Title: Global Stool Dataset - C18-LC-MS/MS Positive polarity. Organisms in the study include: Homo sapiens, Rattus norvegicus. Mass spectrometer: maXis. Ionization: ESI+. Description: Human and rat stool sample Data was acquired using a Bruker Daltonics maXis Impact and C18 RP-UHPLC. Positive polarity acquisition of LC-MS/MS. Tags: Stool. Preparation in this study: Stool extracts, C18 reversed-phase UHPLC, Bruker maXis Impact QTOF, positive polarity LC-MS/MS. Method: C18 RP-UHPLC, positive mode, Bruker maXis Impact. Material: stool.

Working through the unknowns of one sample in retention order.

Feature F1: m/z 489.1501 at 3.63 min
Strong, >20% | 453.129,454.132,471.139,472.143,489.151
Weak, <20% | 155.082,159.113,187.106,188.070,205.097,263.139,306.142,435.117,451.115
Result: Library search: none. Tentative formulas, best first: C23H25N2O10+ (score 0.50, explains 97%). Neutral losses: H2O to 471.139, 2 H2O to 453.129, 3 H2O to 435.117.

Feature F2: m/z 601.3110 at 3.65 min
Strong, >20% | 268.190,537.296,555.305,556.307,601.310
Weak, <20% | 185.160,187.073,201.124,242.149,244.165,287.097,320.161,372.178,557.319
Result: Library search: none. Tentative formulas, best first: C32H45N2O9+ (score 0.39, explains 96%). Neutral losses: CO2 to 557.319, CH2O2 to 555.305, CH2O2 + H2O to 537.296.

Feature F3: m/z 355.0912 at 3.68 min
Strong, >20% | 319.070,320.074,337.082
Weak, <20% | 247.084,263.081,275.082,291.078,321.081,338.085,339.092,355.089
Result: Ion C18H15N2O6+, likely [M+H]+ of C18H14N2O6; structure open.
Fragment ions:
- m/z 319.070 C18H11N2O4+ (loss of 2 H2O)
- m/z 337.082 C18H13N2O5+ (loss of H2O)
- m/z 355.089 C18H15N2O6+ precursor
Ranked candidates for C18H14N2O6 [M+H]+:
- pyrazolofluostatin B, CC1(O)c2[nH]nc3c(O)c4c(c(c23)C(O)C1O)C(=O)c1cccc(O)c1-4: 17%
- none of these: 83%

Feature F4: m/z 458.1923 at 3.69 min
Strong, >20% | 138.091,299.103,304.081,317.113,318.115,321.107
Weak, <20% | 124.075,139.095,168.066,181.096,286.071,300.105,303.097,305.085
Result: Ion formula probably C23H28N3O7+.
Fragment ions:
- m/z 124.075 C7H10NO+
- m/z 138.091 C8H12NO+
- m/z 168.066 C8H10NO3+
- m/z 181.096 C9H13N2O2+
- m/z 286.071 C15H12NO5+
- m/z 304.081 C15H14NO6+

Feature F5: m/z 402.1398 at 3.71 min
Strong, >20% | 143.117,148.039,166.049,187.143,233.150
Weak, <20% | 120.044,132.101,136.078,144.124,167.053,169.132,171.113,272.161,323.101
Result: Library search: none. Formula: undetermined.

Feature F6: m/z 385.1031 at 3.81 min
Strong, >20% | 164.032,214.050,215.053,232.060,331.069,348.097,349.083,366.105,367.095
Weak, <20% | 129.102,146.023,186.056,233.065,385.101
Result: Ion formula probably C19H17N2O7+.
Fragment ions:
- m/z 164.032 C8H6NO3+
- m/z 186.056 C11H8NO2+
- m/z 214.050 C12H8NO3+
- m/z 232.060 C12H10NO4+
- m/z 331.069 C19H11N2O4+ (loss of 3 H2O)
- m/z 349.083 C19H13N2O5+ (loss of 2 H2O)
- m/z 385.101 C19H17N2O7+ precursor

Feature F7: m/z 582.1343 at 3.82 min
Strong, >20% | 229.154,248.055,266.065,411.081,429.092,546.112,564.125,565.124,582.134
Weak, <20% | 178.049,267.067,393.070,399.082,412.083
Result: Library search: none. Formula: undetermined. Neutral losses: H2O to 564.125, 2 H2O to 546.112.

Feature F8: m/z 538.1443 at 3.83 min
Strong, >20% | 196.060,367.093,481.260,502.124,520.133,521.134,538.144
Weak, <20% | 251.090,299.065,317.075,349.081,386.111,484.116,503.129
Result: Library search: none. Formula: undetermined. Neutral losses: H2O to 520.133, 2 H2O to 502.124.

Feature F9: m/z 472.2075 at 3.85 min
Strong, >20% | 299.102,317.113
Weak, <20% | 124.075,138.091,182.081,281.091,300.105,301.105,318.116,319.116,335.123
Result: Ion formula probably C24H30N3O7+.
Fragment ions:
- m/z 124.075 C7H10NO+
- m/z 138.091 C8H12NO+
- m/z 182.081 C9H12NO3+
- m/z 281.091 C16H13N2O3+

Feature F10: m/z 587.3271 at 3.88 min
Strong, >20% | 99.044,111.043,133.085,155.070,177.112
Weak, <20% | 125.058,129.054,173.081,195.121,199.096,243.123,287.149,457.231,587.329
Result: Ion formula probably C26H51O14+.
Fragment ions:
- m/z 99.044 C5H7O2+
- m/z 111.043 C6H7O2+
- m/z 125.058 C7H9O2+
- m/z 129.054 C6H9O3+
- m/z 133.085 C6H13O3+
- m/z 155.070 C8H11O3+
- m/z 173.081 C8H13O4+
- m/z 177.112 C8H17O4+
- m/z 195.121 C8H19O5+
- m/z 199.096 C10H15O4+
- m/z 243.123 C12H19O5+
- m/z 287.149 C14H23O6+
- m/z 587.329 C26H51O14+ precursor
Ranked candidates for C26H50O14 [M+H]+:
- O=C(CCCCC(=O)OCCOCCOCCOCCOCCO)OCCOCCOCCOCCOCCO (in silico): 12%
- O=C(O)CCCCC(=O)OCCOCCOCCOCCOCCOCCOCCOCCOCCOCCO: 3%
- none of these: 85%

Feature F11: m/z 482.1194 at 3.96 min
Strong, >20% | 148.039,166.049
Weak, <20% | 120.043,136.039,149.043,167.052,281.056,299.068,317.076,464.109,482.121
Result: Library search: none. Tentative formulas, best first: C23H20N3O9+ (score 0.14, explains 97%).

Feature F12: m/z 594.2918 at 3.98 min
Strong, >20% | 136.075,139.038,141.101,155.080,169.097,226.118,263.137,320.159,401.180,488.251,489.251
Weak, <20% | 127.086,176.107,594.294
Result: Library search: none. Formula: undetermined.

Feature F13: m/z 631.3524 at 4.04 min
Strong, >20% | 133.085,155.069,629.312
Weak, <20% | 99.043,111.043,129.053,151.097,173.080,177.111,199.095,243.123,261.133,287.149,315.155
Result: Ion formula probably C28H55O15+.
Fragment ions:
- m/z 99.043 C5H7O2+
- m/z 111.043 C6H7O2+
- m/z 129.053 C6H9O3+
- m/z 133.085 C6H13O3+
- m/z 151.097 C6H15O4+
- m/z 155.069 C8H11O3+
- m/z 173.080 C8H13O4+
- m/z 177.111 C8H17O4+
- m/z 199.095 C10H15O4+
- m/z 243.123 C12H19O5+
- m/z 261.133 C12H21O6+
- m/z 287.149 C14H23O6+
- m/z 315.155 C19H23O4+
Ranked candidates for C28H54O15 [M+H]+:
- O=C(CCCCC(=O)OCCOCCOCCOCCOCCOCCO)OCCOCCOCCOCCOCCO (in silico): 15%
- none of these: 85%

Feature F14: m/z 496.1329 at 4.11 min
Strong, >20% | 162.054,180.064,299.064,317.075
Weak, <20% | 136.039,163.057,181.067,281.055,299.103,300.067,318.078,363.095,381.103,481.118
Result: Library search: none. Tentative formulas, best first: C24H22N3O9+ (score 0.18, explains 100%).

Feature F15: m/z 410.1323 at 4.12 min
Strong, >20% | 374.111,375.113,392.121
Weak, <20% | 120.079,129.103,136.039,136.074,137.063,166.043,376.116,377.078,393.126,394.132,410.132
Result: Ion formula probably C21H20N3O6+.
Fragment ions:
- m/z 120.079 C8H10N+
- m/z 136.039 C7H6NO2+
- m/z 136.074 C8H10NO+
- m/z 374.111 C21H16N3O4+ (loss of 2 H2O)
- m/z 392.121 C21H18N3O5+ (loss of H2O)
- m/z 410.132 C21H20N3O6+ precursor

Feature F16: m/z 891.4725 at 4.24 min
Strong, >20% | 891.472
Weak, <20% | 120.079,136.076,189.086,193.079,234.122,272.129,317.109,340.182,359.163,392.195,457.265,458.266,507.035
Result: Ion formula probably C41H64N9O13+. The selected precursor is its M+1 isotope peak.

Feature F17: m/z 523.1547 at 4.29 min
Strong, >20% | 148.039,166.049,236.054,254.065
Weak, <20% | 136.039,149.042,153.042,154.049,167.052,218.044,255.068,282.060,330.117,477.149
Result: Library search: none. Tentative formulas, best first: C23H27N2O12+ (score 0.74, explains 93%). The first would be C23H26N2O12 as [M+H]+. Under C23H27N2O12+: fragment formulas: 477.149 C22H25N2O10+, 330.117 C14H20NO8+, 282.060 C12H12NO7+, 254.065 C11H12NO6+, 236.054 C11H10NO5+, 218.044 C11H8NO4+, 166.049 C8H8NO3+, 154.049 C7H8NO3+, 148.039 C8H6NO2+, 136.039 C7H6NO2+.

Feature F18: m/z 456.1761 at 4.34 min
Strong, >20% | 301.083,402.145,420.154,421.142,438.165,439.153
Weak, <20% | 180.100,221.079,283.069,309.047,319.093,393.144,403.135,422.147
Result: Composition C23H26N3O7+; not identified further. This scan alone may not settle the call.
Fragment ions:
- m/z 180.100 C10H14NO2+
- m/z 221.079 C12H13O4+
- m/z 283.069 C15H11N2O4+
- m/z 309.047 C16H9N2O5+
- m/z 393.144 C22H21N2O5+ (loss of CH5NO2)
- m/z 402.145 C23H20N3O4+ (loss of 3 H2O)
- m/z 420.154 C23H22N3O5+ (loss of 2 H2O)
- m/z 438.165 C23H24N3O6+ (loss of H2O)
Ranked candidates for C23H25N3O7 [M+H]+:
- CN(C)c1ccc(O)c2c(O)c3c(cc12)CC1C(N(C)C)C(=O)C(C(N)=O)=C(O)C1(O)C3=O: 11%
- NC(=O)C1=C(O)C2(O)C(=O)C3=C(O)c4c(O)ccc(N5CCCC5)c4CC3CC2C(N)C1=O: 6%
- none of these: 83%

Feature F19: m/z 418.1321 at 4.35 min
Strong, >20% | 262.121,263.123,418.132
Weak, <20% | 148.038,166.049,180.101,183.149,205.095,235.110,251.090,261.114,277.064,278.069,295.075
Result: Ion formula probably C22H20N5O2S+.
Fragment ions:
- m/z 148.038 C8H6NO2+
- m/z 180.101 C10H14NO2+
- m/z 205.095 C11H13N2O2+
- m/z 235.110 C17H15O+
- m/z 262.121 C18H16NO+
- m/z 418.132 C22H20N5O2S+ precursor

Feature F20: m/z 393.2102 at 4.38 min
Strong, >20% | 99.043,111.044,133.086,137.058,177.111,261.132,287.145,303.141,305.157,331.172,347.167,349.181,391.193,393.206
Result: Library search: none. Formula: undetermined. Neutral losses: C2H6O to 347.167.

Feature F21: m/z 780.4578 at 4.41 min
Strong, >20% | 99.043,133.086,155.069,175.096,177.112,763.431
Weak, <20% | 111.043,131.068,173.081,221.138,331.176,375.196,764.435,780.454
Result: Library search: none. Formula: undetermined. Neutral losses: NH3 to 763.431.

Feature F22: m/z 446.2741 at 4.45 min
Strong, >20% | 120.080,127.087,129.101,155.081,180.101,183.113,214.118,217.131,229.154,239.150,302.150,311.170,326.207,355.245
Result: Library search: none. Formula: undetermined.

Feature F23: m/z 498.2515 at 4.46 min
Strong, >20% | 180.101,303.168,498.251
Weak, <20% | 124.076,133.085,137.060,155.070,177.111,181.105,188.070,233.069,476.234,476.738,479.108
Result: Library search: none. Tentative formulas, best first: C25H40NO7S+ (score 0.18, explains 78%).

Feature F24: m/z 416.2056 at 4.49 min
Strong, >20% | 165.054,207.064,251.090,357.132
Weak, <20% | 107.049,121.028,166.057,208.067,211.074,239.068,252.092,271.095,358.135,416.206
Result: Ion formula probably C23H30NO6+.
Fragment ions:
- m/z 107.049 C7H7O+
- m/z 121.028 C7H5O2+
- m/z 165.054 C9H9O3+
- m/z 207.064 C11H11O4+
- m/z 211.074 C14H11O2+
- m/z 239.068 C15H11O3+
- m/z 251.090 C13H15O5+
- m/z 271.095 C16H15O4+
- m/z 357.132 C20H21O6+ (loss of C3H9N)
- m/z 416.206 C23H30NO6+ precursor

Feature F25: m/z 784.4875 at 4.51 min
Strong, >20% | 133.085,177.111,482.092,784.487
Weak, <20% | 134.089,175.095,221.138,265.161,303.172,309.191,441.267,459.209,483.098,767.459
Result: Likely HO-PEG17-OH, OCCOCCOCCOCCOCCOCCOCCOCCOCCOCCOCCOCCOCCOCCOCCOCCOCCO or a close isomer (C34H70O18, [M+NH4]+). Class: Organooxygen compounds.
Fragment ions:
- m/z 133.085 C6H13O3+
- m/z 175.095 C8H15O4+
- m/z 177.111 C8H17O4+
- m/z 221.138 C10H21O5+
- m/z 265.161 C12H25O6+
- m/z 303.172 C22H23O+
- m/z 309.191 C14H29O7+
- m/z 767.459 C34H71O18+ (loss of NH3)
- m/z 784.487 C34H74NO18+ precursor
Ranked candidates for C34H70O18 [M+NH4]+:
- HO-PEG17-OH, OCCOCCOCCOCCOCCOCCOCCOCCOCCOCCOCCOCCOCCOCCOCCOCCOCCO: 34%
- none of these: 66%

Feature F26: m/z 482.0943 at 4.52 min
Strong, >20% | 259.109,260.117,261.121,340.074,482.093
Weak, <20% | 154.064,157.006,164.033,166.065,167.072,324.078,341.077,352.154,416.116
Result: Likely O=S(=O)(Nc1ccccn1)c1ccc(Nc2ccc(S(=O)(=O)Nc3ccccn3)cc2)cc1 (C22H19N5O4S2, [M+H]+). Class: Benzene and substituted derivatives.
Fragment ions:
- m/z 157.006 C5H5N2O2S+ (*S(=O)(=O)Nc1ccccn1)
- m/z 164.033 C8H6NO3+
- m/z 416.116 C22H18N5O2S+ (loss of H2O2S)
- m/z 482.093 C22H20N5O4S2+ precursor
Ranked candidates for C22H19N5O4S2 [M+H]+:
- O=S(=O)(Nc1ccccn1)c1ccc(Nc2ccc(S(=O)(=O)Nc3ccccn3)cc2)cc1: 73%
- none of these: 27%

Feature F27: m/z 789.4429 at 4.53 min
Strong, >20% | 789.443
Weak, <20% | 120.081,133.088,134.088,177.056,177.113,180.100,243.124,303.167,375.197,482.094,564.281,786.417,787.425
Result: Ion formula probably C38H61N8O10+. This scan alone may not settle the call.
Fragment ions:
- m/z 120.081 C8H10N+
- m/z 180.100 C10H14NO2+
- m/z 789.443 C38H61N8O10+ precursor

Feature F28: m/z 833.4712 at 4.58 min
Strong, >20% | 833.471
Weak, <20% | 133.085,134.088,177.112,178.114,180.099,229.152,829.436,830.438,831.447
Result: Ion formula probably C36H74NaO19+. Another ion of the same compound would help confirm this.

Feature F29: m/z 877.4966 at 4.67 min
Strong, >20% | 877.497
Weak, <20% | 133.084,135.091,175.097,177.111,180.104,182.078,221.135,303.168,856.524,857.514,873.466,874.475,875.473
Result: Composition C38H78NaO20+; not identified further. Another ion of the same compound would help confirm this.
